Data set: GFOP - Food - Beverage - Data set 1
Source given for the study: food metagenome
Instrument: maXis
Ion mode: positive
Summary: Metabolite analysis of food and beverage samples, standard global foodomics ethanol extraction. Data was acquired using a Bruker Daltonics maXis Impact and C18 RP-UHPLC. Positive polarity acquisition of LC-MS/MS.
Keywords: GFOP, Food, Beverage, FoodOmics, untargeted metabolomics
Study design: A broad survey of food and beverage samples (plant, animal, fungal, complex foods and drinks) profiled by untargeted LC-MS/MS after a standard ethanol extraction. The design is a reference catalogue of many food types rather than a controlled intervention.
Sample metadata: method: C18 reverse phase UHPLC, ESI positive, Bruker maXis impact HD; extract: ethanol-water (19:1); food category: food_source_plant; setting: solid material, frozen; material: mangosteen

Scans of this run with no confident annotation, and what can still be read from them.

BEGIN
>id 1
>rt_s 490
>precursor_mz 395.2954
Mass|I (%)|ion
395.2976|8|C27H39O2+ (precursor)
203.1807|16|
191.1066|22|C12H15O2+
177.0913|42|C11H13O2+
163.0762|8|C10H11O2+
161.1330|8|C12H17+
151.0754|8|C9H11O2+
147.1173|15|C11H15+
137.0596|100|C8H9O2+
135.1174|9|C10H15+
133.1005|8|C10H13+
121.1003|9|C9H13+
109.1009|9|C8H13+
107.0858|10|C8H11+
END
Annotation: Tentative composition C27H39O2+. Likely class: Prenol lipids. Estimated probability 0.88.

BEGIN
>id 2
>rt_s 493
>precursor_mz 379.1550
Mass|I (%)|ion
379.1542|9|C23H23O5+ (precursor)
326.1116|5|
325.1060|31|C19H17O5+ (C4H6 lost)
324.0977|19|
323.0915|100|C19H15O5+ (C4H8 lost)
311.0905|6|C18H15O5+ (C5H8 lost)
307.0948|7|
306.0856|10|
305.0818|68|C19H13O4+ (C4H10O lost)
281.0793|6|
277.0878|10|
270.0486|6|
269.0447|48|C15H9O5+
257.0430|15|
END
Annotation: C23H23O5+; most likely C23H22O5 as [M+H]+. No structure assigned. Likely class: Benzopyrans. Estimated probability 0.71.

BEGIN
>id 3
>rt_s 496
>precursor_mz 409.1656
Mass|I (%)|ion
409.1641|26|C24H25O6+ (precursor)
355.1153|6|
354.1046|16|
353.1016|66|C20H17O6+ (C4H8 lost)
336.0957|2|
335.0923|11|C20H15O5+ (C4H10O lost)
324.0650|3|
311.0559|3|
310.0473|10|C17H10O6+•
299.0523|4|
298.0441|23|
297.0399|100|C16H9O6+
270.0504|3|
269.0460|8|
END
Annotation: C24H25O6+; most likely C24H24O6 as [M+H]+. No structure assigned. Estimated probability 0.84.
Chance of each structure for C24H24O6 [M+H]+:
COc1c(O)cc2oc3cc4c(c(O)c3c(=O)c2c1C=CC(C)C)C=CC(C)(C)O4, p=0.30
Nigrolineaxanthone V, COc1cc(O)c2c(=O)c3cc4c(c(O)c3oc2c1CC=C(C)C)OC(C)(C)C=C4, p=0.05
COc1cc(O)c2c(=O)c3c4c(c(O)cc3oc2c1CC=C(C)C)OC(C)(C)C=C4, p=0.05
not listed, p=0.60

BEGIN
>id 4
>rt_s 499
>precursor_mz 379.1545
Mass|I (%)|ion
379.1539|3|C23H23O5+ (precursor)
325.0984|4|
324.0945|19|
323.0919|100|C19H15O5+ (C4H8 lost)
308.0682|4|
306.0850|5|
305.0814|22|C19H13O4+ (C4H10O lost)
277.0861|2|
269.0446|6|C15H9O5+
213.0549|3|
END
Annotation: C23H23O5+; most likely C23H22O5 as [M+H]+. No structure assigned. Estimated probability 0.83.

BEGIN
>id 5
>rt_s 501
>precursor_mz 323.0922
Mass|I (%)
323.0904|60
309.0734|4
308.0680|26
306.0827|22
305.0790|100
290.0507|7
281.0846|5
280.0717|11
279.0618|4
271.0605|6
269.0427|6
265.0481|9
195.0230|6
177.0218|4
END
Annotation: C19H15O5+; most likely C19H14O5 as [M+H]+. No structure assigned.

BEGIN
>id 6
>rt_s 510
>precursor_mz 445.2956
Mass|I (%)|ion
241.1078|17|C12H17O5+
207.1025|13|C12H15O3+
193.0861|15|C11H13O3+
185.0447|100|C8H9O5+
167.0341|41|C8H7O4+
163.1489|13|C12H19+
149.1330|23|C11H17+
137.1317|17|C10H17+
135.1168|14|C10H15+
125.0233|51|C6H5O3+
123.1174|16|C9H15+
109.1006|20|C8H13+
95.0857|21|C7H11+
81.0705|15|C6H9+
END
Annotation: C27H41O5+; most likely C27H40O5 as [M+H]+. No structure assigned. Estimated probability 0.81.

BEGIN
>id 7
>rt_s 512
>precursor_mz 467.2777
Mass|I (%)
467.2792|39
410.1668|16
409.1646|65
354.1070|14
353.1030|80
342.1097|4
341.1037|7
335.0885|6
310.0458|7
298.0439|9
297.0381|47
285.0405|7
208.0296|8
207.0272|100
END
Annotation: Ion formula C27H40NaO5+; adduct and structure open. This ion alone may not settle the call. Some main peaks are unassigned, so the spectrum may be mixed.

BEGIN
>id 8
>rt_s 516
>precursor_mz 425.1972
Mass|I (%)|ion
425.1966|3|C25H29O6+ (precursor)
371.1407|4|
370.1380|27|
369.1341|100|C21H21O6+ (C4H8 lost)
352.1265|3|
351.1231|13|C21H19O5+ (C4H10O lost)
336.1013|4|
314.0744|13|
313.0712|59|C17H13O6+
299.0538|2|
298.0475|5|
END
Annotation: [M+H]+ of C25H28O6; probably beta-Mangostin, COc1cc2oc3cc(O)c(OC)c(CC=C(C)C)c3c(=O)c2c(O)c1CC=C(C)C or a near isomer. Estimated probability 0.71.
Chance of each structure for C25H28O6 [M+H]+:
beta-Mangostin, COc1cc2oc3cc(O)c(OC)c(CC=C(C)C)c3c(=O)c2c(O)c1CC=C(C)C, p=0.20
Cowaxanthone B, COc1cc2oc3cc(O)c(CC=C(C)C)c(O)c3c(=O)c2c(CC=C(C)C)c1OC, p=0.05
not listed, p=0.75

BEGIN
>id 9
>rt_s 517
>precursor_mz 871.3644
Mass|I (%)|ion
841.3536|3|
465.1674|3|
464.2103|4|
463.2092|8|C26H32NaO6+
449.2690|4|C29H37O4+
449.1927|6|C25H30NaO6+
448.1790|29|
447.1779|100|C25H28NaO6+
410.1713|4|
409.1672|15|C15H30NaO11+
391.1177|10|C23H19O6+
379.1530|4|
365.1070|6|
184.0742|3|
END
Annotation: [2M+Na]+ of C25H28O6; a weak lead is beta-Mangostin, COc1cc2oc3cc(O)c(OC)c(CC=C(C)C)c3c(=O)c2c(O)c1CC=C(C)C or something close to it. This ion alone may not settle the call. Estimated probability 0.60.

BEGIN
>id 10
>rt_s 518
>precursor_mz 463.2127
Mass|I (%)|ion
463.2134|4|C28H31O6+ (precursor)
409.1584|4|
408.1534|29|
407.1494|100|C24H23O6+ (C4H8 lost)
389.1393|5|C24H21O5+ (C4H10O lost)
353.0976|3|
352.0904|14|
351.0868|60|C20H15O6+
333.0773|5|
END
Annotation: C28H31O6+; most likely C28H30O6 as [M+H]+. No structure assigned. Estimated probability 0.88.

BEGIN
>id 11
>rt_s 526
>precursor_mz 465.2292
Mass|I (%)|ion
463.2153|17|
410.1671|11|
409.1646|32|C24H25O6+ (C4H8 lost)
408.1528|25|
407.1501|100|C24H23O6+ (C4H10 lost)
389.1390|7|
354.1049|4|
353.1049|23|
352.0876|15|
351.0888|78|
341.1015|15|C19H17O6+
297.0400|12|C16H9O6+
285.0387|10|C15H9O6+
173.0233|4|
END
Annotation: Tentative composition C28H33O6+. May be an in-source fragment. Estimated probability 0.83.

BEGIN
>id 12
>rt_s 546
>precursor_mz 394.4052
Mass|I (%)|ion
394.4017|15|C26H52NO+ (precursor)
338.3708|5|
337.3674|24|
336.3629|100|C23H46N+ (C3H6O lost)
112.1123|2|
95.0853|5|C7H11+
END
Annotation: C26H52NO+; most likely C26H51NO as [M+H]+. No structure assigned. Estimated probability 0.87.

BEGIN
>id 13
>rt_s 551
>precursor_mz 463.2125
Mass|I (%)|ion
463.2122|11|C28H31O6+ (precursor)
409.1623|6|
408.1523|19|
407.1492|65|C24H23O6+ (C4H8 lost)
353.1017|6|C20H17O6+
352.0903|23|
351.0871|100|C20H15O6+
323.0902|2|
END
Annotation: C28H31O6+; most likely C28H30O6 as [M+H]+. No structure assigned. Estimated probability 0.88.

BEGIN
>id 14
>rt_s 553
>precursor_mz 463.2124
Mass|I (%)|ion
463.2108|13|C28H31O6+ (precursor)
409.1671|8|
408.1537|18|
407.1493|77|C24H23O6+ (C4H8 lost)
407.0782|2|
389.1421|4|
353.0977|8|
352.0934|22|C20H16O6+•
351.0870|100|C20H15O6+
336.0616|3|
297.0374|3|
END
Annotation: C28H31O6+; most likely C28H30O6 as [M+H]+. No structure assigned. Estimated probability 0.88.

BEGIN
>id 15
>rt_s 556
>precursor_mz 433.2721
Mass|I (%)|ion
433.2727|13|C27H38NaO3+ (precursor)
365.1099|2|
191.0304|3|
174.0239|12|
173.0210|100|C8H6NaO3+
153.0542|3|
151.0749|10|C9H11O2+
END
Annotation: Tentative composition C27H38NaO3+. This ion alone may not settle the call. Estimated probability 0.78.

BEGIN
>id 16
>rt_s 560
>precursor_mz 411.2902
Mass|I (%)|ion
193.0865|16|C11H13O3+
163.1489|6|C12H19+
154.0576|9|
153.0546|100|C8H9O3+
149.1328|12|C11H17+
147.1166|7|C11H15+
137.1327|7|C10H17+
135.1168|10|C10H15+
123.1176|6|C9H15+
121.1012|9|C9H13+
109.1008|12|C8H13+
107.0850|8|C8H11+
95.0857|8|C7H11+
81.0696|10|C6H9+
END
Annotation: Tentative composition C27H39O3+. Estimated probability 0.81.

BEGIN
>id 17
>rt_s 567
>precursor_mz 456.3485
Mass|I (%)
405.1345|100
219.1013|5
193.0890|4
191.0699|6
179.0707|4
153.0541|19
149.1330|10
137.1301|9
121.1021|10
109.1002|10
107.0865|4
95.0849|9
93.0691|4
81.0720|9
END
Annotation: Tentative composition C29H46NO3+. Some main peaks are unassigned, so the spectrum may be mixed.

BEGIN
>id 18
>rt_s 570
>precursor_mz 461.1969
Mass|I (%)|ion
461.1933|12|C28H29O6+ (precursor)
409.1559|3|
408.1497|4|
407.1486|25|C24H23O6+ (C4H6 lost)
406.1366|33|
405.1328|100|C24H21O6+ (C4H8 lost)
395.1446|3|
377.1462|3|
353.1003|4|
352.0935|3|
351.0874|24|C20H15O6+
339.0844|3|
297.0355|2|
END
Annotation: Tentative composition C28H29O6+. Estimated probability 0.51.

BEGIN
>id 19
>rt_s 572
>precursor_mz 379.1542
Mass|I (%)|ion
379.1559|38|C23H23O5+ (precursor)
325.1085|17|
324.0927|19|
323.0919|100|C19H15O5+ (C4H8 lost)
308.0689|8|
307.0943|5|
305.0846|14|
270.0524|7|
269.0483|25|
END
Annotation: C23H23O5+; most likely C23H22O5 as [M+H]+. No structure assigned. Estimated probability 0.74.

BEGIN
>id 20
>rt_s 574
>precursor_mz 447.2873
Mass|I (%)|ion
447.2860|19|C28H40NaO3+ (precursor)
365.1157|5|
335.0930|14|
205.0473|8|
188.0414|12|
187.0365|100|C9H8NaO3+
165.0909|23|C10H13O2+
END
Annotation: C28H40NaO3+; most likely C28H40O3 as [M+Na]+. No structure assigned. Estimated probability 0.88.

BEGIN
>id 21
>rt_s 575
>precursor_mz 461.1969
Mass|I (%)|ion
461.1964|100|C28H29O6+ (precursor)
459.1807|4|
443.1860|5|C28H27O5+ (H2O lost)
407.1430|5|
406.1380|21|
405.1341|74|C24H21O6+ (C4H8 lost)
394.1378|7|
393.1339|25|C23H21O6+ (C5H8 lost)
390.1121|4|
388.1268|5|
387.1241|15|C24H19O5+ (C4H10O lost)
378.1422|3|
377.1393|13|C23H21O5+ (C5H8O lost)
351.0876|4|C20H15O6+
END
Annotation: Tentative composition C28H29O6+. Estimated probability 0.51.

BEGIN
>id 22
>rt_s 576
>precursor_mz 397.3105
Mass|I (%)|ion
191.1795|7|C14H23+
191.1061|17|C12H15O2+
189.0915|12|C12H13O2+
178.0953|7|
177.0912|42|C11H13O2+
175.0757|17|C11H11O2+
163.1481|27|C12H19+
163.0749|8|C10H11O2+
149.1321|12|C11H17+
138.0640|13|
137.0591|100|C8H9O2+
135.1151|9|
121.1007|11|C9H13+
109.1009|9|C8H13+
END
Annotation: [M+H]+ of C27H40O2; probably delta-Tocotrienol, CC(C)=CCCC(C)=CCCC(C)=CCCC1(C)CCc2cc(O)cc(C)c2O1 or a near isomer. Likely class: Prenol lipids. Estimated probability 0.82.
Chance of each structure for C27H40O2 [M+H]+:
delta-Tocotrienol, CC(C)=CCCC(C)=CCCC(C)=CCCC1(C)CCc2cc(O)cc(C)c2O1, p=0.14
not listed, p=0.86

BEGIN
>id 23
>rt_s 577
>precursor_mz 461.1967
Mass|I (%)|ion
461.1969|99|C28H29O6+ (precursor)
443.1867|6|C28H27O5+ (H2O lost)
407.1503|23|C24H23O6+ (C4H6 lost)
406.1381|30|
405.1345|100|C24H21O6+ (C4H8 lost)
394.1365|8|
393.1342|29|C23H21O6+ (C5H8 lost)
390.1123|6|
388.1270|8|
387.1250|25|
377.1406|18|
353.1020|5|C20H17O6+
352.0922|6|
351.0870|24|C20H15O6+
END
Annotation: Tentative composition C28H29O6+. Estimated probability 0.51.

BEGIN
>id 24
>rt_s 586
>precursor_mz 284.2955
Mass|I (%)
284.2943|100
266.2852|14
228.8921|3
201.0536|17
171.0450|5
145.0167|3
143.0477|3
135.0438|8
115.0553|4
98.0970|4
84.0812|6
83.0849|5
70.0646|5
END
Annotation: C18H38NO+; most likely C18H37NO as [M+H]+. No structure assigned.

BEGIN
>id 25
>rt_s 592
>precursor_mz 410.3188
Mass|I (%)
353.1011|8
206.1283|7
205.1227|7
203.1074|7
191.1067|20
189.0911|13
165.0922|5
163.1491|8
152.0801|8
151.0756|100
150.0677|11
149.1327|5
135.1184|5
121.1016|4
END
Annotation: Ranked ion formulas (unconfirmed): C24H45NO2P+, score 0.13. By mass alone: 151.0756 C9H11O2+, 149.1327 C11H17+.

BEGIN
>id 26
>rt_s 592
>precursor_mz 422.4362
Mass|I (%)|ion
422.4368|25|C28H56NO+ (precursor)
366.3957|3|
365.3987|33|
365.1084|5|
364.3949|100|C25H50N+ (C3H6O lost)
203.0526|4|
95.0844|3|
END
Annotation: Tentative composition C28H56NO+. Estimated probability 0.89.

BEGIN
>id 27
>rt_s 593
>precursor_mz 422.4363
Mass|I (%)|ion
422.4364|20|C28H56NO+ (precursor)
366.4047|4|
365.3976|31|
365.1069|5|
364.3951|100|C25H50N+ (C3H6O lost)
126.1271|2|
112.1128|2|
95.0859|4|
END
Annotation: Tentative composition C28H56NO+. Estimated probability 0.89.

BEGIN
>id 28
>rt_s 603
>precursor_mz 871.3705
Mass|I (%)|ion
529.2585|4|C33H37O6+
476.2167|5|
475.2107|14|C29H31O6+
465.2214|6|
464.2165|30|
463.2119|100|C28H31O6+
410.1695|9|
409.1647|35|C24H25O6+
408.1515|6|
407.1495|31|C24H23O6+
365.1049|11|
355.1190|8|C20H19O6+
353.1010|4|
351.0910|5|C13H19O11+
END
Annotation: Tentative composition C52H55O12+. Estimated probability 0.58.

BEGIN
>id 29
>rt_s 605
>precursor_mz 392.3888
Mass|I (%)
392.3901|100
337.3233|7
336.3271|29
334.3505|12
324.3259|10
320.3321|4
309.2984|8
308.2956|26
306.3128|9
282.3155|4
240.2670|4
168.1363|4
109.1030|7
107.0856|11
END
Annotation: Neutral losses: C5H8 to 324.3259. By mass alone: 107.0856 C8H11+.
